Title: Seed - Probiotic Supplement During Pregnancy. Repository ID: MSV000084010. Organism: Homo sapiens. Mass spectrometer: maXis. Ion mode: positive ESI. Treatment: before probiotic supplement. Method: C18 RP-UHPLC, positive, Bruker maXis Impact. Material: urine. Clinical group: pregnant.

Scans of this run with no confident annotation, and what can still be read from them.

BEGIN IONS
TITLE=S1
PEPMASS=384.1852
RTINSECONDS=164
131.0863 166 C10H11+
133.0655 828 C9H9O+
143.0865 217 C11H11+
147.0816 158 C10H11O+
157.1020 349 C12H13+
175.0762 414 C11H11O2+
193.0870 290 C11H13O3+
195.1177 175 C15H15+
197.1328 227 C15H17+
199.1489 999 C15H19+
213.1646 345 C16H21+
225.1648 237 C17H21+
251.1801 656
268.2069 366
269.1913 421
286.2175 669 C19H28NO+
304.2282 239 C19H30NO2+
384.1842 593 precursor
END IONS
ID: Likely formula C19H29NO5S ([M+H]+, ion C19H30NO5S+). Class: Steroids and steroid derivatives.

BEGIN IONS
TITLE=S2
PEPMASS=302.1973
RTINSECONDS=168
81.0707 86 C6H9+
85.0292 221 C4H5O2+
91.0548 130 C7H7+
95.0134 197 C5H3O2+
99.0809 126 C6H11O+
109.0660 265 C7H9O+
113.0244 349 C5H5O3+
131.0336 85
141.0186 999 C6H5O4+
147.0804 87 C10H11O+
159.0291 189 C6H7O5+
173.0599 123
182.0498 85
185.0607 142
196.1703 141 C12H22NO+
208.1011 95
213.0544 77
302.1953 101 precursor
END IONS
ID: Best ion formula, uncertain: C15H28NO5+.

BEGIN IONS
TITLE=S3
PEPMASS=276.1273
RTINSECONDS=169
79.0547 77 C6H7+
91.0552 149 C7H7+
93.0711 210 C7H9+
105.0709 54 C8H9+
107.0499 212 C7H7O+
107.0866 115 C8H11+
117.0710 225 C9H9+
120.0819 43
121.0655 249 C8H9O+
135.0812 999 C9H11O+
136.0838 93
145.0652 83 C10H9O+
146.0979 55
148.1123 104
153.0923 64 C9H13O2+
163.0761 570 C10H11O2+
164.0788 60
181.0865 144 C10H13O3+
END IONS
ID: Best ion formula, uncertain: C12H22NO4S+.
